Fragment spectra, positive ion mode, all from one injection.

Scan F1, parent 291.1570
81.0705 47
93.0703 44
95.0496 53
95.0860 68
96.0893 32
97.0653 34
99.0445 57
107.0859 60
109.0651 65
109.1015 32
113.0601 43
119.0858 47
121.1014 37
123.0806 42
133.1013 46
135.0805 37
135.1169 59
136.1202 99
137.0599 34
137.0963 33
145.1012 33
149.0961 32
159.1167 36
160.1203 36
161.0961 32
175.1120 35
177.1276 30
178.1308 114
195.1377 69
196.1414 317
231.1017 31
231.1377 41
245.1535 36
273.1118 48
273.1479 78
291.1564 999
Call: Ion C15H24NaO4+, likely [M+Na]+ of C15H24O4; structure open. A better scan would help confirm this. (p = 0.85). Observed at 406 s.
Assigned peaks: 81.0705 = C6H9+ | 93.0703 = C7H9+ loss of C8H15NaO4 | 95.0496 = C6H7O+ loss of C9H17NaO3 | 95.0860 = C7H11+ loss of C8H13NaO4 | 97.0653 = C6H9O+ loss of C9H15NaO3 | 99.0445 = C5H7O2+ loss of C10H17NaO2 | 107.0859 = C8H11+ loss of C7H13NaO4 | 109.0651 = C7H9O+ loss of C8H15NaO3 | 109.1015 = C8H13+ loss of C7H11NaO4 | 113.0601 = C6H9O2+ loss of C9H15NaO2 | 119.0858 = C9H11+ loss of C6H13NaO4 | 135.1169 = C10H15+ loss of C5H9NaO4 | 137.0599 = C8H9O2+ loss of C7H15NaO2 | 137.0963 = C9H13O+ loss of C6H11NaO3 | 145.1012 = C11H13+ loss of C4H11NaO4 | 159.1167 = C12H15+ loss of C3H9NaO4 | 161.0961 = C11H13O+ loss of C4H11NaO3 | 175.1120 = C12H15O+ loss of C3H9NaO3 | 177.1276 = C12H17O+ loss of C3H7NaO3 | 195.1377 = C12H19O2+ loss of C3H5NaO2 | 231.1377 = C15H19O2+ loss of H5NaO2 | 291.1564 = C15H24NaO4+ precursor

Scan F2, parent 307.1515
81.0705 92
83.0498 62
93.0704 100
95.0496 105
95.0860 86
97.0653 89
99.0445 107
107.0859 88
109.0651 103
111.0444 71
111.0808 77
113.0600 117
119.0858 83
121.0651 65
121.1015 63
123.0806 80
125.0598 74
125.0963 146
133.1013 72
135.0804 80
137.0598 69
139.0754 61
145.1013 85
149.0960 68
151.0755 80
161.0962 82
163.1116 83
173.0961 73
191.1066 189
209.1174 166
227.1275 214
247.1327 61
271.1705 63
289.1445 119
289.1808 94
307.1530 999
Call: Ion C15H24NaO5+, likely [M+Na]+ of C15H24O5; structure open. (p = 0.81). Observed at 413 s.
Assigned peaks: 81.0705 = C6H9+ | 83.0498 = C5H7O+ | 93.0704 = C7H9+ | 95.0496 = C6H7O+ | 95.0860 = C7H11+ | 97.0653 = C6H9O+ | 99.0445 = C5H7O2+ | 107.0859 = C8H11+ | 109.0651 = C7H9O+ loss of C8H15NaO4 | 111.0444 = C6H7O2+ loss of C9H17NaO3 | 111.0808 = C7H11O+ loss of C8H13NaO4 | 113.0600 = C6H9O2+ loss of C9H15NaO3 | 119.0858 = C9H11+ loss of C6H13NaO5 | 121.0651 = C8H9O+ loss of C7H15NaO4 | 125.0598 = C7H9O2+ loss of C8H15NaO3 | 125.0963 = C8H13O+ loss of C7H11NaO4 | 137.0598 = C8H9O2+ loss of C7H15NaO3 | 139.0754 = C8H11O2+ loss of C7H13NaO3 | 145.1013 = C11H13+ loss of C4H11NaO5 | 151.0755 = C9H11O2+ loss of C6H13NaO3 | 161.0962 = C11H13O+ loss of C4H11NaO4 | 163.1116 = C11H15O+ loss of C4H9NaO4 | 173.0961 = C12H13O+ loss of C3H11NaO4 | 191.1066 = C12H15O2+ loss of C3H9NaO3 | 209.1174 = C12H17O3+ loss of C3H7NaO2 | 227.1275 = C12H19O4+ loss of C3H5NaO | 247.1327 = C15H19O3+ loss of H5NaO2 | 307.1530 = C15H24NaO5+ precursor

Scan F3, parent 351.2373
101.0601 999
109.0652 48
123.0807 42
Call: Ranked ion formulas (unconfirmed): C17H35O7+, score 0.84. The first would be C17H34O7 as [M+H]+. If C17H35O7+: fragment formulas: 109.0652 C7H9O+, 101.0601 C5H9O2+. Observed at 425 s.

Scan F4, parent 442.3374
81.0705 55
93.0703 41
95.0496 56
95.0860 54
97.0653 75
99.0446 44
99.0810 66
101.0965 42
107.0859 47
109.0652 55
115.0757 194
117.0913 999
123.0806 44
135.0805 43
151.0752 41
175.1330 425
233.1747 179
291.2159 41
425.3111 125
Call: Likely PPG (7), CC(O)COC(C)COC(C)COC(C)COC(C)COC(C)COC(C)CO or a close isomer (C21H44O8, [M+NH4]+). Likely class: Organooxygen compounds. (p = 0.79). Observed at 427 s.
Chance of each structure for C21H44O8 [M+NH4]+: PPG (7), CC(O)COC(C)COC(C)COC(C)COC(C)COC(C)COC(C)CO 43% | OCCCOCCCOCCCOCCCOCCCOCCCOCCCO 10% | CC(O)COCC(C)OCC(C)OCC(C)OCC(C)OCC(C)OCC(C)O 7% | something else 40%
Assigned peaks: 81.0705 = C6H9+ | 93.0703 = C7H9+ | 95.0496 = C6H7O+ | 95.0860 = C7H11+ | 97.0653 = C6H9O+ | 99.0446 = C5H7O2+ | 99.0810 = C6H11O+ | 101.0965 = C6H13O+ | 107.0859 = C8H11+ | 109.0652 = C7H9O+ | 115.0757 = C6H11O2+ | 117.0913 = C6H13O2+ | 151.0752 = C9H11O2+ | 175.1330 = C9H19O3+ | 233.1747 = C12H25O4+ | 425.3111 = C21H45O8+ loss of NH3

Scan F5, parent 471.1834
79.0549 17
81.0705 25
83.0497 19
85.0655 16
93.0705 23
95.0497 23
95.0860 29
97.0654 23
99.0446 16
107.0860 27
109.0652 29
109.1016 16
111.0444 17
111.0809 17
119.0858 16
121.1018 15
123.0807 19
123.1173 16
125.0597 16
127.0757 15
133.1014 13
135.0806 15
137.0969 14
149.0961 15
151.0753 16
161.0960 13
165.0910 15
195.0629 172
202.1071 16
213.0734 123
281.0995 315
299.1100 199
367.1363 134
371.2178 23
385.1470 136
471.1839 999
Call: Likely CC(O)CC(=O)OC(C)CC(=O)OC(C)CC(=O)OC(C)CC(=O)OC(C)CC(=O)O (C20H32O11, [M+Na]+). Likely class: Carboxylic acids and derivatives. (p = 0.75). Observed at 427 s.
Chance of each structure for C20H32O11 [M+Na]+: CC(O)CC(=O)OC(C)CC(=O)OC(C)CC(=O)OC(C)CC(=O)OC(C)CC(=O)O 75% | something else 25%
Assigned peaks: 79.0549 = C6H7+ | 81.0705 = C6H9+ | 83.0497 = C5H7O+ | 85.0655 = C5H9O+ | 93.0705 = C7H9+ | 95.0497 = C6H7O+ | 95.0860 = C7H11+ | 97.0654 = C6H9O+ | 99.0446 = C5H7O2+ | 107.0860 = C8H11+ | 109.0652 = C7H9O+ | 109.1016 = C8H13+ | 111.0444 = C6H7O2+ | 111.0809 = C7H11O+ | 119.0858 = C9H11+ | 123.1173 = C9H15+ | 125.0597 = C7H9O2+ | 127.0757 = C7H11O2+ | 137.0969 = C9H13O+ | 151.0753 = C9H11O2+ | 161.0960 = C11H13O+ | 165.0910 = C10H13O2+ | 195.0629 = C8H12NaO4+ | 213.0734 = C8H14NaO5+ | 281.0995 = C12H18NaO6+ loss of C8H14O5 | 299.1100 = C12H20NaO7+ loss of C8H12O4 | 367.1363 = C16H24NaO8+ loss of C4H8O3 | 385.1470 = C16H26NaO9+ loss of C4H6O2 | 471.1839 = C20H32NaO11+ precursor

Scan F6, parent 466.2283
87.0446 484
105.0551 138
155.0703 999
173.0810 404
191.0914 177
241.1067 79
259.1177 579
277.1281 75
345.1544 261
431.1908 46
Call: Likely CC(O)CC(=O)OC(C)CC(=O)OC(C)CC(=O)OC(C)CC(=O)OC(C)CC(=O)O (C20H32O11, [M+NH4]+). Likely class: Carboxylic acids and derivatives. (p = 0.73). Observed at 436 s.
Chance of each structure for C20H32O11 [M+NH4]+: CC(O)CC(=O)OC(C)CC(=O)OC(C)CC(=O)OC(C)CC(=O)OC(C)CC(=O)O 73% | something else 27%
Assigned peaks: 87.0446 = C4H7O2+ | 105.0551 = C4H9O3+ | 155.0703 = C8H11O3+ | 173.0810 = C8H13O4+ | 191.0914 = C8H15O5+ | 241.1067 = C12H17O5+ | 259.1177 = C12H19O6+ | 277.1281 = C12H21O7+ loss of C8H15NO4 | 345.1544 = C16H25O8+ loss of C4H11NO3 | 431.1908 = C20H31O10+ loss of H2O + NH3

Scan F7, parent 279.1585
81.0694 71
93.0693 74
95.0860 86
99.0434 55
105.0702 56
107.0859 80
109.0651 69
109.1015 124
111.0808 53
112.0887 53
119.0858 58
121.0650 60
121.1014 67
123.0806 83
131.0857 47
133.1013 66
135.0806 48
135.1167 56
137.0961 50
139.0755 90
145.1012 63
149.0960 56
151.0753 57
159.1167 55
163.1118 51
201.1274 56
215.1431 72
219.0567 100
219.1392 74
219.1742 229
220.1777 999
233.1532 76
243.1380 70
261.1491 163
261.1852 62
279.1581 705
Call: Best ion formula, uncertain: C16H23O4+. A better scan would help confirm this. Observed at 457 s.

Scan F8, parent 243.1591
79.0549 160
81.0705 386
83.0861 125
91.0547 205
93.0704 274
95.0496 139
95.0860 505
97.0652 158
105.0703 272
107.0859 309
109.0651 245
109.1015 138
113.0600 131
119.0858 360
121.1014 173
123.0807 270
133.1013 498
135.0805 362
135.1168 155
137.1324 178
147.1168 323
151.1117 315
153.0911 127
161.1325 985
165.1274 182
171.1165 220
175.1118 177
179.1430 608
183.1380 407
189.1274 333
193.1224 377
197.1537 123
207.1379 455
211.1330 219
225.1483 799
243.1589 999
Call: Ion C13H23O4+, likely [M+H]+ of C13H22O4; structure open. Likely class: Fatty Acyls. (p = 0.94). Observed at 461 s.
Assigned peaks: 79.0549 = C6H7+ loss of C7H16O4 | 81.0705 = C6H9+ loss of C7H14O4 | 83.0861 = C6H11+ loss of C7H12O4 | 91.0547 = C7H7+ loss of C6H16O4 | 93.0704 = C7H9+ loss of C6H14O4 | 95.0496 = C6H7O+ loss of C7H16O3 | 95.0860 = C7H11+ loss of C6H12O4 | 97.0652 = C6H9O+ loss of C7H14O3 | 105.0703 = C8H9+ loss of C5H14O4 | 107.0859 = C8H11+ loss of C5H12O4 | 109.0651 = C7H9O+ loss of C6H14O3 | 109.1015 = C8H13+ loss of C5H10O4 | 113.0600 = C6H9O2+ loss of C7H14O2 | 119.0858 = C9H11+ loss of C4H12O4 | 135.1168 = C10H15+ loss of C3H8O4 | 137.1324 = C10H17+ loss of C3H6O4 | 147.1168 = C11H15+ loss of C2H8O4 | 151.1117 = C10H15O+ loss of C3H8O3 | 153.0911 = C9H13O2+ loss of C4H10O2 | 161.1325 = C12H17+ loss of CH6O4 | 165.1274 = C11H17O+ loss of C2H6O3 | 171.1165 = C13H15+ loss of H8O4 | 175.1118 = C12H15O+ loss of CH8O3 | 179.1430 = C12H19O+ loss of CH2O2 + H2O | 183.1380 = C11H19O2+ loss of C2H4O2 | 189.1274 = C13H17O+ loss of 3 H2O | 193.1224 = C12H17O2+ loss of CH6O2 | 197.1537 = C12H21O2+ loss of CH2O2 | 207.1379 = C13H19O2+ loss of 2 H2O | 211.1330 = C12H19O3+ loss of CH4O | 225.1483 = C13H21O3+ loss of H2O | 243.1589 = C13H23O4+ precursor

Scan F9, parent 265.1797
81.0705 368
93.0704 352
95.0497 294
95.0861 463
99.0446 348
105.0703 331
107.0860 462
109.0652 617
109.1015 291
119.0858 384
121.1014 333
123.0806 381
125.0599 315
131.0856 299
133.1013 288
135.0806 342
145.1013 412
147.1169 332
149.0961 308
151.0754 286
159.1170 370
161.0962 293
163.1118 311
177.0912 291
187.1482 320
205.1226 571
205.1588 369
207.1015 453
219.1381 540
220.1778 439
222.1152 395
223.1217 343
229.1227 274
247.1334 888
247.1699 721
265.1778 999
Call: Composition C16H25O3+; not identified further. (p = 0.99). Observed at 464 s.
Assigned peaks: 81.0705 = C6H9+ loss of C10H16O3 | 93.0704 = C7H9+ loss of C9H16O3 | 95.0497 = C6H7O+ loss of C10H18O2 | 95.0861 = C7H11+ loss of C9H14O3 | 99.0446 = C5H7O2+ loss of C11H18O | 105.0703 = C8H9+ loss of C8H16O3 | 107.0860 = C8H11+ loss of C8H14O3 | 109.0652 = C7H9O+ loss of C9H16O2 | 109.1015 = C8H13+ loss of C8H12O3 | 119.0858 = C9H11+ loss of C7H14O3 | 125.0599 = C7H9O2+ loss of C9H16O | 131.0856 = C10H11+ loss of C6H14O3 | 145.1013 = C11H13+ loss of C5H12O3 | 147.1169 = C11H15+ loss of C5H10O3 | 151.0754 = C9H11O2+ loss of C7H14O | 159.1170 = C12H15+ loss of C4H10O3 | 161.0962 = C11H13O+ loss of C5H12O2 | 163.1118 = C11H15O+ loss of C5H10O2 | 177.0912 = C11H13O2+ loss of C5H12O | 187.1482 = C14H19+ loss of C2H6O3 | 205.1226 = C13H17O2+ loss of C3H8O | 205.1588 = C14H21O+ loss of C2H4O2 | 207.1015 = C12H15O3+ loss of C4H10 | 219.1381 = C14H19O2+ loss of C2H6O | 247.1699 = C16H23O2+ loss of H2O | 265.1778 = C16H25O3+ precursor

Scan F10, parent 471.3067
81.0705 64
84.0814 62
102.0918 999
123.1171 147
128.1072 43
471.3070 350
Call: Best ion formula, uncertain: C24H43N2O7+. (p = 0.80). Observed at 471 s.
Assigned peaks: 81.0705 = C6H9+ | 84.0814 = C5H10N+ | 102.0918 = C5H12NO+ | 123.1171 = C9H15+ | 128.1072 = C7H14NO+ | 471.3070 = C24H43N2O7+ precursor

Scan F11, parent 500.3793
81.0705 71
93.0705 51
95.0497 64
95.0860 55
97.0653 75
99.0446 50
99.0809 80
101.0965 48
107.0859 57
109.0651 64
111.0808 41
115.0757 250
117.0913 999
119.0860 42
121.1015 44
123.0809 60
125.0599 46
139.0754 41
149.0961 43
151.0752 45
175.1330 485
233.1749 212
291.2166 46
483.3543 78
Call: Likely PPG (8), CC(O)COC(C)COC(C)COC(C)COC(C)COC(C)COC(C)COC(C)CO or a close isomer (C24H50O9, [M+NH4]+). Likely class: Organooxygen compounds. (p = 0.80). Observed at 472 s.
Chance of each structure for C24H50O9 [M+NH4]+: PPG (8), CC(O)COC(C)COC(C)COC(C)COC(C)COC(C)COC(C)COC(C)CO 21% | something else 79%
Assigned peaks: 81.0705 = C6H9+ | 93.0705 = C7H9+ | 95.0497 = C6H7O+ | 95.0860 = C7H11+ | 97.0653 = C6H9O+ | 99.0446 = C5H7O2+ | 99.0809 = C6H11O+ | 101.0965 = C6H13O+ | 107.0859 = C8H11+ | 109.0651 = C7H9O+ | 111.0808 = C7H11O+ | 115.0757 = C6H11O2+ | 117.0913 = C6H13O2+ | 119.0860 = C9H11+ | 125.0599 = C7H9O2+ | 139.0754 = C8H11O2+ | 151.0752 = C9H11O2+ | 175.1330 = C9H19O3+ | 233.1749 = C12H25O4+ | 483.3543 = C24H51O9+ loss of NH3

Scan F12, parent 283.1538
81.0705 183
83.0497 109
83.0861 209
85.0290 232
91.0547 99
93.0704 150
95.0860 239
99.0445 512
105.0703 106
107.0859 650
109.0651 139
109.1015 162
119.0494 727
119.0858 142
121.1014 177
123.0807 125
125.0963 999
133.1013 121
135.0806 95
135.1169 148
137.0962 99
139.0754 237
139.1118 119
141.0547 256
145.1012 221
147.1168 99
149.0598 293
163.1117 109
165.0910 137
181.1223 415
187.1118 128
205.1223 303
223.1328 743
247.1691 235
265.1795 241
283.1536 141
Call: Ion C15H23O5+, likely [M+H]+ of C15H22O5; structure open. (p = 0.77). Observed at 473 s.
Assigned peaks: 81.0705 = C6H9+ | 83.0497 = C5H7O+ | 83.0861 = C6H11+ | 85.0290 = C4H5O2+ loss of C11H18O3 | 91.0547 = C7H7+ loss of C8H16O5 | 93.0704 = C7H9+ loss of C8H14O5 | 95.0860 = C7H11+ loss of C8H12O5 | 99.0445 = C5H7O2+ loss of C10H16O3 | 105.0703 = C8H9+ loss of C7H14O5 | 107.0859 = C8H11+ loss of C7H12O5 | 109.0651 = C7H9O+ loss of C8H14O4 | 109.1015 = C8H13+ loss of C7H10O5 | 119.0494 = C8H7O+ loss of C7H16O4 | 119.0858 = C9H11+ loss of C6H12O5 | 125.0963 = C8H13O+ loss of C7H10O4 | 135.1169 = C10H15+ loss of C5H8O5 | 137.0962 = C9H13O+ loss of C6H10O4 | 139.0754 = C8H11O2+ loss of C7H12O3 | 139.1118 = C9H15O+ loss of C6H8O4 | 141.0547 = C7H9O3+ loss of C8H14O2 | 145.1012 = C11H13+ loss of C4H10O5 | 147.1168 = C11H15+ loss of C4H8O5 | 149.0598 = C9H9O2+ loss of C6H14O3 | 163.1117 = C11H15O+ loss of C4H8O4 | 165.0910 = C10H13O2+ loss of C5H10O3 | 181.1223 = C11H17O2+ loss of C4H6O3 | 187.1118 = C13H15O+ loss of C2H8O4 | 205.1223 = C13H17O2+ loss of C2H6O3 | 223.1328 = C13H19O3+ loss of C2H4O2 | 283.1536 = C15H23O5+ precursor

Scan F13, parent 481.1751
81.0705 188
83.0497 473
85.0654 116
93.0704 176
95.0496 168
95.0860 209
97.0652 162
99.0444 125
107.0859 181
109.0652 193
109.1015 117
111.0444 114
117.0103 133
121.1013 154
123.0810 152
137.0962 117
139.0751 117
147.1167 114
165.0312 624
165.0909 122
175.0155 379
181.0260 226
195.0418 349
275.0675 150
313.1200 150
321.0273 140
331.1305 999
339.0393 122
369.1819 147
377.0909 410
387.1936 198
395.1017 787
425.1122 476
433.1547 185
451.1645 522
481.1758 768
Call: Losses from the precursor: CH2O to 451.1645, C4H8 to 425.1122. Small ions: 147.1167 C11H15+, 137.0962 C9H13O+, 111.0444 C6H7O2+, 109.1015 C8H13+, 109.0652 C7H9O+, 107.0859 C8H11+, 99.0444 C5H7O2+, 97.0652 C6H9O+, 95.0860 C7H11+, 95.0496 C6H7O+, 93.0704 C7H9+, 85.0654 C5H9O+, 83.0497 C5H7O+, 81.0705 C6H9+. Ranked ion formulas (unconfirmed): C20H35O9P2+, score 0.23. Observed at 476 s.

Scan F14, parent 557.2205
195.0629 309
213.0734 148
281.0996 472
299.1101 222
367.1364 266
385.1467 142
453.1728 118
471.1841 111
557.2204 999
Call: Likely CC(O)CC(=O)OC(C)CC(=O)OC(C)CC(=O)OC(C)CC(=O)OC(C)CC(=O)OC(C)CC(=O)O (C24H38O13, [M+Na]+). (p = 0.79). Observed at 479 s.
Chance of each structure for C24H38O13 [M+Na]+: CC(O)CC(=O)OC(C)CC(=O)OC(C)CC(=O)OC(C)CC(=O)OC(C)CC(=O)OC(C)CC(=O)O 79% | something else 21%
Assigned peaks: 195.0629 = C8H12NaO4+ | 213.0734 = C8H14NaO5+ | 281.0996 = C12H18NaO6+ | 299.1101 = C12H20NaO7+ | 367.1364 = C16H24NaO8+ loss of C8H14O5 | 385.1467 = C16H26NaO9+ loss of C8H12O4 | 453.1728 = C20H30NaO10+ loss of C4H8O3 | 471.1841 = C20H32NaO11+ loss of C4H6O2 | 557.2204 = C24H38NaO13+ precursor

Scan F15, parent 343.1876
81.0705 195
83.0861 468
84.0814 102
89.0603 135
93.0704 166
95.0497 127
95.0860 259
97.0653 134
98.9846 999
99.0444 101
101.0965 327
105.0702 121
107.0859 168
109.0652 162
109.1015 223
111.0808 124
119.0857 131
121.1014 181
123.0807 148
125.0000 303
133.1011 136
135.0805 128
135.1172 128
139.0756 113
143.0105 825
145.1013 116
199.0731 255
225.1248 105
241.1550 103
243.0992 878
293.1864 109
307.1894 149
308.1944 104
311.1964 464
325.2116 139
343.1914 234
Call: Small ions: 145.1013 C11H13+, 135.1172 C10H15+, 119.0857 C9H11+, 111.0808 C7H11O+, 109.1015 C8H13+, 109.0652 C7H9O+, 107.0859 C8H11+, 105.0702 C8H9+, 101.0965 C6H13O+, 99.0444 C5H7O2+, 97.0653 C6H9O+, 95.0860 C7H11+, 95.0497 C6H7O+, 93.0704 C7H9+, 89.0603 C4H9O2+, 84.0814 C5H10N+, 83.0861 C6H11+, 81.0705 C6H9+. Observed at 484 s.

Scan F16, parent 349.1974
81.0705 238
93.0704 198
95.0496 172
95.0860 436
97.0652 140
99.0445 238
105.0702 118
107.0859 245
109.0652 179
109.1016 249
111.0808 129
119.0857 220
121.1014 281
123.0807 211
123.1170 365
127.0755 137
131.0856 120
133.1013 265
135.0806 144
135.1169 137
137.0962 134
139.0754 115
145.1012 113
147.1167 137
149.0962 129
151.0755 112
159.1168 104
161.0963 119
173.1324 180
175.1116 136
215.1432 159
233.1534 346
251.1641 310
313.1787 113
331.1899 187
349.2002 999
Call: Ion C18H30NaO5+, likely [M+Na]+ of C18H30O5; structure open. (p = 0.82). Observed at 486 s.
Assigned peaks: 81.0705 = C6H9+ | 93.0704 = C7H9+ | 95.0496 = C6H7O+ | 95.0860 = C7H11+ | 97.0652 = C6H9O+ | 99.0445 = C5H7O2+ | 105.0702 = C8H9+ | 107.0859 = C8H11+ | 109.0652 = C7H9O+ | 109.1016 = C8H13+ | 111.0808 = C7H11O+ | 119.0857 = C9H11+ | 123.1170 = C9H15+ | 127.0755 = C7H11O2+ | 131.0856 = C10H11+ | 135.1169 = C10H15+ | 137.0962 = C9H13O+ | 139.0754 = C8H11O2+ | 145.1012 = C11H13+ | 147.1167 = C11H15+ | 151.0755 = C9H11O2+ loss of C9H19NaO3 | 159.1168 = C12H15+ loss of C6H15NaO5 | 161.0963 = C11H13O+ loss of C7H17NaO4 | 173.1324 = C13H17+ loss of C5H13NaO5 | 175.1116 = C12H15O+ loss of C6H15NaO4 | 215.1432 = C15H19O+ loss of C3H11NaO4 | 233.1534 = C15H21O2+ loss of C3H9NaO3 | 251.1641 = C15H23O3+ loss of C3H7NaO2 | 331.1899 = C18H28NaO4+ loss of H2O | 349.2002 = C18H30NaO5+ precursor

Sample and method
Source given for the study: Lingulodinium
Acquired on: Q Exactive
Sample: material: sea spray aerosol (PPL extracted); method: positive mode; setting: coastal pier, red tide bloom
Study: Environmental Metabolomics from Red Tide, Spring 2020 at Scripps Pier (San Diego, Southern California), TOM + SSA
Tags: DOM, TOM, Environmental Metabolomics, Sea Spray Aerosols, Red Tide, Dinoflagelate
